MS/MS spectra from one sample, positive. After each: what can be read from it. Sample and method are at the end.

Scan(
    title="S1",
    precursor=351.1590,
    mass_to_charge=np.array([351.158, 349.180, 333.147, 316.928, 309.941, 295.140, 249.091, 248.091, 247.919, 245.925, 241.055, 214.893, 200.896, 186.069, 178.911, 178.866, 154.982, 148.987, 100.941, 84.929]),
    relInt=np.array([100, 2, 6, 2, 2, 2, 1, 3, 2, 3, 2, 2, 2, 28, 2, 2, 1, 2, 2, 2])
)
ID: Mass differences fit H2O to 333.147. tR 0.6 min.

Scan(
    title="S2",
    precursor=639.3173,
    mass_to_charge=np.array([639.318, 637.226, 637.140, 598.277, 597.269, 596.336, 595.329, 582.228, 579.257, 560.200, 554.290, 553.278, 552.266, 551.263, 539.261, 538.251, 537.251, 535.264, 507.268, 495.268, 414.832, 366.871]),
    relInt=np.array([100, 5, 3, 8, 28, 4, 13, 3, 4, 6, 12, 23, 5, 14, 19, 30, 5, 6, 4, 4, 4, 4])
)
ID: Candidate ion formulas, none certain: C36H47O10+, score 0.19. Mass differences fit C3H6 to 597.269, CO2 to 595.329, C5H8O4 to 507.268. tR 5.8 min.

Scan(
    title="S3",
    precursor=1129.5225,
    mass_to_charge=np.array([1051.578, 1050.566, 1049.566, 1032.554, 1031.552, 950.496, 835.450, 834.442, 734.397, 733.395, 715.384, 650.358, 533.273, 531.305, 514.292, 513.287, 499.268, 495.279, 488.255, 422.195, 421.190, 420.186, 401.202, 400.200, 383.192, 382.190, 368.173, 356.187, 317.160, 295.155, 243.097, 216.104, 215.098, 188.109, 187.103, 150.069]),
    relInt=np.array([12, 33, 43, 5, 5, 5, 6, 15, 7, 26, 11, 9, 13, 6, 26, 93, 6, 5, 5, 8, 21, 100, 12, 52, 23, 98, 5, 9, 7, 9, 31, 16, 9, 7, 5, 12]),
    assignment=["", "", "C53H77N8O14+ (SO3 lost)", "", "C53H75N8O13+ (H2O4S lost)", "", "", "", "", "", "", "", "", "", "", "", "", "", "", "", "", "", "", "", "", "", "", "", "", "", "", "", "", "", "", "C4H12N3OS+"]
)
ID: Ion formula probably C53H77N8O17S+. Estimated probability 0.51. tR 3.1 min.

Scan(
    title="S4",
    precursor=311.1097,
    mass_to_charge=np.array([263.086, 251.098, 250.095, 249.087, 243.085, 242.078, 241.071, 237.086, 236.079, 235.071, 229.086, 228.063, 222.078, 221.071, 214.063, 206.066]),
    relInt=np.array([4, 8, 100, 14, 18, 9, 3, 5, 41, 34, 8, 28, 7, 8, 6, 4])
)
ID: Reads as metal adduct ion. Estimated probability 0.61. tR 6.7 min.

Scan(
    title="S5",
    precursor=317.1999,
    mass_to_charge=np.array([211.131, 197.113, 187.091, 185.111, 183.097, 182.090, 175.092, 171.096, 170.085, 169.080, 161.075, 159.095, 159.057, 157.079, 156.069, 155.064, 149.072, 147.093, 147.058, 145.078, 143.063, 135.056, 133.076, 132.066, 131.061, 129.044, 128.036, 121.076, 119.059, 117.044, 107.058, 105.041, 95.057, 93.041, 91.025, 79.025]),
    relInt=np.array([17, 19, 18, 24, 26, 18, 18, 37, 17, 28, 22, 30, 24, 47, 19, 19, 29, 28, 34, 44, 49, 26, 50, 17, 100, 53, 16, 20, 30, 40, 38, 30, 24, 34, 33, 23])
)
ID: Candidate ion formulas, none certain: C14H29N4O2S+, score 0.44. tR 4.3 min.

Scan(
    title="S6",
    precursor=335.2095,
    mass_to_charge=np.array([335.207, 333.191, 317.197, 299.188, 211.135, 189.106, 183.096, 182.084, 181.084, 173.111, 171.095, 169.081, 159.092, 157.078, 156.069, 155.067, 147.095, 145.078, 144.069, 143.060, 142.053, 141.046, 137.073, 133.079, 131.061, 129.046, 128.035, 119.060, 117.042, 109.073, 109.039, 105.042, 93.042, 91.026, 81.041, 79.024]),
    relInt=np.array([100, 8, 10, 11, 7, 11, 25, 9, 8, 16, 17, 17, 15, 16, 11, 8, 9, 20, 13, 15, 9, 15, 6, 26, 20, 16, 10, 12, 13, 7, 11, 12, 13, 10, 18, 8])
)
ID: Mass differences fit H2O to 317.197, 2 H2O to 299.188. tR 4.3 min.

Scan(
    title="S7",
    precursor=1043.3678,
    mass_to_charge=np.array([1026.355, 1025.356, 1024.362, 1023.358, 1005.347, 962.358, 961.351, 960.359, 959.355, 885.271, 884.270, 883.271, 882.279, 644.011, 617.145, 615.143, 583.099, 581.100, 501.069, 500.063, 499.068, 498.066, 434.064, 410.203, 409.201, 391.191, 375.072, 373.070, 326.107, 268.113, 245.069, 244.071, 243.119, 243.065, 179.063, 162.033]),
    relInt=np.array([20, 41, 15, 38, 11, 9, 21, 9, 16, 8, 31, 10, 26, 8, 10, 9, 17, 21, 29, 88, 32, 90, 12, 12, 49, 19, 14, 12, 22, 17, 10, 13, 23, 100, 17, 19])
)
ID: Mass differences fit H2O to 1025.356, HF to 1023.358. tR 1.5 min.

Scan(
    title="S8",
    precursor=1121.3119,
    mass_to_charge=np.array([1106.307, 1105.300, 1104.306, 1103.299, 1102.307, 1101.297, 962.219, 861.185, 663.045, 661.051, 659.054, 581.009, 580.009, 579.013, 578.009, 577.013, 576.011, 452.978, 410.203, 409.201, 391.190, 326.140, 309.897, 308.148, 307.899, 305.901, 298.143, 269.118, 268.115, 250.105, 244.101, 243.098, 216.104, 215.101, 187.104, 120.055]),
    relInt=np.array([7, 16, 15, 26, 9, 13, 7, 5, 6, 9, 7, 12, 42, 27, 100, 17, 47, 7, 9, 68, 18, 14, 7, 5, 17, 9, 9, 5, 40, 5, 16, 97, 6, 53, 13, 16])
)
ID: Mass differences fit H2O to 1103.299, HF to 1101.297. tR 3.4 min.

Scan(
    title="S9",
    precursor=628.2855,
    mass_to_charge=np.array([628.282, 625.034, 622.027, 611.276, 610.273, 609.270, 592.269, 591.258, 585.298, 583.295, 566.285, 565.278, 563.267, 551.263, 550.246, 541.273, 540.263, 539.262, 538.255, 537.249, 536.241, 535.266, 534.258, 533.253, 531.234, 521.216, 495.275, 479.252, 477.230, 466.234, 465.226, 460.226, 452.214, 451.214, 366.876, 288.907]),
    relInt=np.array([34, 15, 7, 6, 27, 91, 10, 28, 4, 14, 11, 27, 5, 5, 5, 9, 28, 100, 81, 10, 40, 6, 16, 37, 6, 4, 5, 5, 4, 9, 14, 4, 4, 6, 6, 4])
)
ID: Candidate ion formulas, none certain: C30H47NO11P+, score 0.34. tR 5.2 min.

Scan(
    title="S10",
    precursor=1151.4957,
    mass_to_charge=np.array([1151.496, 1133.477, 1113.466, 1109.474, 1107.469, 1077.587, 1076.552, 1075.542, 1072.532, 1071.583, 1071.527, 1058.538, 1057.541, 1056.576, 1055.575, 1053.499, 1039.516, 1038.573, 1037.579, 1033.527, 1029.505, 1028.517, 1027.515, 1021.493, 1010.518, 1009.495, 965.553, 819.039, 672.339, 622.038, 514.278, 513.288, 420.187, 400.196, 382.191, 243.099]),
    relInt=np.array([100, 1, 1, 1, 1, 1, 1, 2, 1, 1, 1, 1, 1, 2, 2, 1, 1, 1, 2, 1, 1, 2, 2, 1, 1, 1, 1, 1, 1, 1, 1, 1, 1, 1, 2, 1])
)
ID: Mass differences fit H2O to 1133.477, C2H2O to 1109.474. tR 2.9 min.

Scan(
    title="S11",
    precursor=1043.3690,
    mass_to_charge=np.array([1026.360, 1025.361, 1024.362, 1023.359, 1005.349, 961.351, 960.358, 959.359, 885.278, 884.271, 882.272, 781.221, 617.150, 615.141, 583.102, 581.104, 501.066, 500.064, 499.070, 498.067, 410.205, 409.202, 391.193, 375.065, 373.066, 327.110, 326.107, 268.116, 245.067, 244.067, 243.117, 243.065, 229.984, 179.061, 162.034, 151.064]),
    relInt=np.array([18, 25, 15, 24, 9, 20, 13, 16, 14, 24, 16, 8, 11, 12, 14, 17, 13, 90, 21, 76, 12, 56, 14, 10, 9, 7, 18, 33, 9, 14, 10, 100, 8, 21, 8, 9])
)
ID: Mass differences fit H2O to 1025.361, HF to 1023.359. tR 1.5 min.

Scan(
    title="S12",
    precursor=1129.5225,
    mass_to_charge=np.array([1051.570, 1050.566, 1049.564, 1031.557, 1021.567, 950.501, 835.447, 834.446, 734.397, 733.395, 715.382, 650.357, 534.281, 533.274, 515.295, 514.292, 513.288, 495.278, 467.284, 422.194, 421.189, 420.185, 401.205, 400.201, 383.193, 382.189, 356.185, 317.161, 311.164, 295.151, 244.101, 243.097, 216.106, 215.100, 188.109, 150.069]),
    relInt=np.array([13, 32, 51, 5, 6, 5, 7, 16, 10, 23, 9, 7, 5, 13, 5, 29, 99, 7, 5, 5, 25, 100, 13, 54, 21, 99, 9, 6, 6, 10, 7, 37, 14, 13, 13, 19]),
    assignment=["", "", "C53H77N8O14+ (SO3 lost)", "", "C52H77N8O13+", "", "", "", "", "", "", "", "", "", "", "", "", "", "", "", "", "", "", "", "", "", "", "", "", "", "", "", "", "", "", "C4H12N3OS+"]
)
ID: Ion formula probably C53H77N8O17S+. Estimated probability 0.51. tR 3.1 min.

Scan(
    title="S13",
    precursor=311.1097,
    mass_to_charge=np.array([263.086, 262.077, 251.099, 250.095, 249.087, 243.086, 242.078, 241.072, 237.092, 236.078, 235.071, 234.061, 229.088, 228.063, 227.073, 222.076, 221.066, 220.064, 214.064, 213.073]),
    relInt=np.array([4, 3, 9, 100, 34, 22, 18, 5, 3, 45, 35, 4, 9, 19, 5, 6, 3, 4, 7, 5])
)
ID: Reads as metal adduct ion. Estimated probability 0.61. tR 6.7 min.

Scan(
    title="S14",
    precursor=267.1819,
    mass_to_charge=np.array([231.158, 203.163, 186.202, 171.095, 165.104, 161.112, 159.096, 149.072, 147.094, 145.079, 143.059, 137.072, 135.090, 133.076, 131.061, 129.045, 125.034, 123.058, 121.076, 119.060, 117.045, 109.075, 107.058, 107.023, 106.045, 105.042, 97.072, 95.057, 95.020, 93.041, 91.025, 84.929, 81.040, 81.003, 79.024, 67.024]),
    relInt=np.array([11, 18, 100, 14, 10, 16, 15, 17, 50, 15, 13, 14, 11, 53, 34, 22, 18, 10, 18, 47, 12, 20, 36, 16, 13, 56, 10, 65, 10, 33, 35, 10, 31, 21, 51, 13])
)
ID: Mass differences fit 2 H2O to 231.158, CH2O2 + H2O to 203.163. tR 4.6 min.

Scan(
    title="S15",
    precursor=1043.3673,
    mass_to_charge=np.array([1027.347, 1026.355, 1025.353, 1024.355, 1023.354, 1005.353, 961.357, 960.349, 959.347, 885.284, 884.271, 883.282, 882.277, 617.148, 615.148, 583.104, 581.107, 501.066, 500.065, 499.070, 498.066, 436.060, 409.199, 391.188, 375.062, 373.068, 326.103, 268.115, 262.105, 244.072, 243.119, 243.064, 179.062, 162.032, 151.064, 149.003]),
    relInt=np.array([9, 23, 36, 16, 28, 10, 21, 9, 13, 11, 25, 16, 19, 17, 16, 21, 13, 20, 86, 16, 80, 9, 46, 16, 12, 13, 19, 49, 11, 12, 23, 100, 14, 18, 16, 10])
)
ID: Mass differences fit H2O to 1025.353, HF to 1023.354. tR 1.5 min.

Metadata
Source: Cyanobacteria
Mass spectrometer: maXis
Study design: Cyanobacteria crude extracts and solid-phase extraction (SPE) fractions were analysed by LC-MS/MS for molecular networking. The runs include extracts, fractions, pooled QC and methanol blanks, with no designed comparison between conditions.
Method: C18 reversed phase, ESI, maXis Q-TOF
Title: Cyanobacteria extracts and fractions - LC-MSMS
